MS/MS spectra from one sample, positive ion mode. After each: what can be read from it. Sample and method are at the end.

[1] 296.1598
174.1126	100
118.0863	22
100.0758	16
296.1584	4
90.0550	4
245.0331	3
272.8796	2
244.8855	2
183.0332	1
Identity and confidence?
Fragments with one fitting formula: 174.1126 C8H16NO3+, 118.0863 C5H12NO2+, 100.0758 C5H10NO+. Tentative formulas, best first: C14H22N3O4+ 0.22. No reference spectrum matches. tR 0.8 min.

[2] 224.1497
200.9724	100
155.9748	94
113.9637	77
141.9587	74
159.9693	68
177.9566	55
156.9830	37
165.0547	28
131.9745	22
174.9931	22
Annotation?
Reads as inorganic or metal-containing ion. Confidence 0.80. tR 0.7 min.

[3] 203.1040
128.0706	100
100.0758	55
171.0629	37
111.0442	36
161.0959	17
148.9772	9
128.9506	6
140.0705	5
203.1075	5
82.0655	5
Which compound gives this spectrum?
Fragments with one fitting formula: 128.0706 C6H10NO2+, 111.0442 C6H7O2+, 100.0758 C5H10NO+. No confident formula. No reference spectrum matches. tR 0.5 min.

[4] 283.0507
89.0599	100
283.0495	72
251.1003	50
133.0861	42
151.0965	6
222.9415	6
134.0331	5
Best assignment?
No confident formula. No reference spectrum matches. tR 0.6 min.

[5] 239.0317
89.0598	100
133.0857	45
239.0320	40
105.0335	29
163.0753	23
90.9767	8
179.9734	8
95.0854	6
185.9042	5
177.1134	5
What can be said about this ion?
Fragments with one fitting formula: 89.0598 C4H9O2+. Commonly read as 89.0598 (polyethylene glycol unit), though other structures fit. No confident formula. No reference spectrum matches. tR 0.8 min.

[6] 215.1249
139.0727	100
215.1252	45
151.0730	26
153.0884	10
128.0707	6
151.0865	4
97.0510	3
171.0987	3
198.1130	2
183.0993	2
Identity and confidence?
Tentatively 2-N,4-N-bis(methoxymethyl)-1,3,5-triazine-2,4,6-triamine, COCNc1nc(N)nc(NCOC)n1 or a related isomer (C7H14N6O2, [M+H]+). Confidence 0.51. tR 0.6 min.
Chance of each structure for C7H14N6O2 [M+H]+: 2-N,2-N-bis(methoxymethyl)-1,3,5-triazine-2,4,6-triamine, COCN(COC)c1nc(N)nc(N)n1, p=0.30; 2-N,4-N-bis(methoxymethyl)-1,3,5-triazine-2,4,6-triamine, COCNc1nc(N)nc(NCOC)n1, p=0.30; not listed, p=0.40

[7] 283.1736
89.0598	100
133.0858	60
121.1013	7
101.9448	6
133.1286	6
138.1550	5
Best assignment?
Fragments with one fitting formula: 133.0858 C6H13O3+, 121.1013 C9H13+, 89.0598 C4H9O2+. Commonly read as 133.0858 (polyethylene glycol unit), 89.0598 (polyethylene glycol unit), though other structures fit. No confident formula. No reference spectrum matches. tR 0.7 min.

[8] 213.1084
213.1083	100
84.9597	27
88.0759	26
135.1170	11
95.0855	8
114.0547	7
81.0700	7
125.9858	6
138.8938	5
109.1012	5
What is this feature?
No confident formula. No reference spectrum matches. tR 1.5 min.

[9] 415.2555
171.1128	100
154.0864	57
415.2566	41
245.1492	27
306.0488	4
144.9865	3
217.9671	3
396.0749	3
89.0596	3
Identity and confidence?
C19H35N4O6+; most likely C19H34N4O6 as [M+H]+. No structure assigned. Confidence 0.75. tR 0.9 min.

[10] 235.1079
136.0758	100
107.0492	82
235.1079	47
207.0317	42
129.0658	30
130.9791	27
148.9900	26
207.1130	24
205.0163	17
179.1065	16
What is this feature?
Precursor loses CO to 207.1130. Tentatively cyclo(L-Tyr-Ala), CC1NC(=O)C(Cc2ccc(O)cc2)NC1=O or a related isomer (C12H14N2O3, [M+H]+). Confidence 0.63. tR 0.7 min.
Chance of each structure for C12H14N2O3 [M+H]+: cyclo(L-Tyr-Ala), CC1NC(=O)C(Cc2ccc(O)cc2)NC1=O, p=0.63; CC(O)C1=NC(Cc2ccc(O)cc2)C(=O)N1 (in silico), p=0.03; not listed, p=0.34

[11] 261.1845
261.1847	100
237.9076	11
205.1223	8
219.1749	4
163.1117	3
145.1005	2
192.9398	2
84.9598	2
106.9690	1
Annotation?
Precursor loses C2H2O to 219.1749, C4H8 to 205.1223. Best ion formula, uncertain: C17H25O2+. This spectrum alone may not be enough to confirm it. Confidence 0.72. tR 1.1 min.

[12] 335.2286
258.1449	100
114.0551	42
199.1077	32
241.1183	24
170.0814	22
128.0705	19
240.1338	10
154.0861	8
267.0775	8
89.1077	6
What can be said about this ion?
Fragments with one fitting formula: 154.0861 C8H12NO2+, 128.0705 C6H10NO2+, 114.0551 C5H8NO2+, 89.1077 C4H13N2+. Tentative formulas, best first: C14H31N4O5+ 0.50. Top candidate: [M+H]+ of C14H30N4O5. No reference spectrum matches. tR 0.5 min.

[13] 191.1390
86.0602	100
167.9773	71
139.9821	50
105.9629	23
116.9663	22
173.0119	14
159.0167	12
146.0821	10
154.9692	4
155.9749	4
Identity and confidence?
Best ion formula, uncertain: C8H19N2O3+. Much of the strong signal is not assigned to this ion. tR 0.5 min.

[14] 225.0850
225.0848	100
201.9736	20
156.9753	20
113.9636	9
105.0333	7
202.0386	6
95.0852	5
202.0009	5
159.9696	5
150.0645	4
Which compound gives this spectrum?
Fragments with one fitting formula: 95.0852 C7H11+. No confident formula. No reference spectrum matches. tR 0.5 min.

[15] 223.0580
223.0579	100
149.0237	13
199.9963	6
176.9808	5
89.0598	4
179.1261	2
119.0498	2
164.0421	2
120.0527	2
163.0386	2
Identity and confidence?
Best ion formula, uncertain: C9H12NaO5+. This ion alone may not settle the call. Confidence 0.84. tR 1.0 min.

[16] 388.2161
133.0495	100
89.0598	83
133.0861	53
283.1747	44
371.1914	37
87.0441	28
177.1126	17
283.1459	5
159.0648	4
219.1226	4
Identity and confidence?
Best ion formula, uncertain: C15H34NO10+. A better scan would help confirm this. Confidence 0.74. tR 1.7 min.
Chance of each structure for C15H30O10 [M+NH4]+: OCCOCCOCCOCCOCCOC1OCC(O)C(O)C1O (in silico), p=0.10; not listed, p=0.90

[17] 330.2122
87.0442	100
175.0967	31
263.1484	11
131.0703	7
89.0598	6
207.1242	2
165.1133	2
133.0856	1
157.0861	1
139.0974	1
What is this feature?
Fragments with one fitting formula: 89.0598 C4H9O2+, 87.0442 C4H7O2+. No confident formula. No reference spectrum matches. tR 1.7 min.

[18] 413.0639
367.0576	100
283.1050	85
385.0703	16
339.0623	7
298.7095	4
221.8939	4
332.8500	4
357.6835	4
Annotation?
Precursor loses CO to 385.0703, CH2O2 to 367.0576. Best ion formula, uncertain: C22H14NaO7+. This ion alone may not settle the call. tR 1.5 min.

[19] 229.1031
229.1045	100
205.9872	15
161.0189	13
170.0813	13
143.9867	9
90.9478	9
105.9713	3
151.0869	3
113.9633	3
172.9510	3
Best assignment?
No confident formula. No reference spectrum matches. tR 0.5 min.

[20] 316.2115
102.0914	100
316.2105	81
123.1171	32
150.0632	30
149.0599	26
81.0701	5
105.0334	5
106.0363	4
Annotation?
C16H30NO5+; most likely C16H29NO5 as [M+H]+. No structure assigned. Likely class: Fatty Acyls. Confidence 0.88. tR 1.8 min.
Chance of each structure for C16H29NO5 [M+H]+: COC(=O)CCC(=O)OCCN1C(C)(C)CC(O)CC1(C)C, p=0.21; COC(=O)CCC(=O)OC1CC(C)(C)N(CCO)C(C)(C)C1 (in silico), p=0.06; not listed, p=0.73

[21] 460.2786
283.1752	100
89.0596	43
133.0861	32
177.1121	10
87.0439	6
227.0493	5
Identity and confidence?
Fragments with one fitting formula: 133.0861 C6H13O3+, 89.0596 C4H9O2+, 87.0439 C4H7O2+. Commonly read as 133.0861 (polyethylene glycol unit), 89.0596 (polyethylene glycol unit), though other structures fit. Tentative formulas, best first: C23H39N3NaO5+ 0.15. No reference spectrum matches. tR 1.8 min.

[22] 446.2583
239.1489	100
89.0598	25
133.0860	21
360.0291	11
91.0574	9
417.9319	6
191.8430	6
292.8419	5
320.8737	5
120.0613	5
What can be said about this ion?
Fragments with one fitting formula: 133.0860 C6H13O3+, 89.0598 C4H9O2+. Commonly read as 133.0860 (polyethylene glycol unit), 89.0598 (polyethylene glycol unit), though other structures fit. Tentative formulas, best first: C22H40NO6S+ 0.13. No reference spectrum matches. tR 1.1 min.

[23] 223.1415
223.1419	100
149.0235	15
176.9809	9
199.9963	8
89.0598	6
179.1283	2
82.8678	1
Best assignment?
Ion formula C10H20N2NaO2+; adduct and structure open. This ion alone may not settle the call. tR 1.6 min.

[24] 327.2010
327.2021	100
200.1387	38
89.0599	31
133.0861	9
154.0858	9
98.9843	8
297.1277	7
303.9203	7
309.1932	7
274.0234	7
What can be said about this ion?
Ion formula C14H31O8+; adduct and structure open. tR 0.5 min.

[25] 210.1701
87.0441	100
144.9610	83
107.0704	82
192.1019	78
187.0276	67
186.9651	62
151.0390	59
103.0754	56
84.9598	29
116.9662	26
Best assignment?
Fragments with one fitting formula: 107.0704 C4H11O3+. No confident formula. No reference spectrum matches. tR 0.8 min.

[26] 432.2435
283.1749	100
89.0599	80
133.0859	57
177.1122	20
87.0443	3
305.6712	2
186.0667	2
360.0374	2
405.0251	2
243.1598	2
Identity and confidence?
Best ion formula, uncertain: C17H38NO11+. Confidence 0.61. tR 1.8 min.
Chance of each structure for C17H34O11 [M+NH4]+: OCCOCCOCCOCCOCCOCCOC1OCC(O)C(O)C1O (in silico), p=0.09; O=C(O)OCCOCCOCCOCCOCCOCCOCCOCCO, p=0.08; OCCOCCOCCOCCOCCOCCOC1OC(CO)C(O)C1O (in silico), p=0.04; not listed, p=0.79

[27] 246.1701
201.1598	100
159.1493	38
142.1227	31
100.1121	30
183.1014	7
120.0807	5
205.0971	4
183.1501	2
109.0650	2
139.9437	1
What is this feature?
Precursor loses C6H10O4 to 100.1121. Ion formula C12H24NO4+; adduct and structure open. A better scan would help confirm this. Much of the strong signal is not assigned to this ion. tR 1.5 min.

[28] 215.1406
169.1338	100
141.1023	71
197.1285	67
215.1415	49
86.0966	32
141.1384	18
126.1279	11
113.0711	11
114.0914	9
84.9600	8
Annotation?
Fragments with one fitting formula: 169.1338 C9H17N2O+, 141.1384 C8H17N2+, 141.1023 C7H13N2O+, 126.1279 C8H16N+, 86.0966 C5H12N+. Commonly read as 86.0966 (leucine or isoleucine immonium), though other structures fit. No confident formula. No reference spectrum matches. tR 1.3 min.

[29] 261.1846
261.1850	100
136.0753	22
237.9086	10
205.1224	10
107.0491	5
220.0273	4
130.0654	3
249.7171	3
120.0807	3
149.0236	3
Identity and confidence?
Precursor loses C4H8 to 205.1224. Fragments with one fitting formula: 107.0491 C7H7O+. No confident formula. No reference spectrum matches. tR 1.7 min.

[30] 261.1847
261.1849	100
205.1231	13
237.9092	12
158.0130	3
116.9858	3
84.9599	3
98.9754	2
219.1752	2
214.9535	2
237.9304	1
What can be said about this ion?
Precursor loses C2H2O to 219.1752, C4H8 to 205.1231. No confident formula. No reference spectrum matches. tR 0.5 min.

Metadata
Source: Amycolatopsis
Acquired on: Q-Exactive
Study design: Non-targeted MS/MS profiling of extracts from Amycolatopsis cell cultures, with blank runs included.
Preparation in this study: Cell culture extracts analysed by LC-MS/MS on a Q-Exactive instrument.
Material: cell culture extract
Method: Q-Exactive LC-MS/MS
Project: Amycolatopsis Extracts
Repository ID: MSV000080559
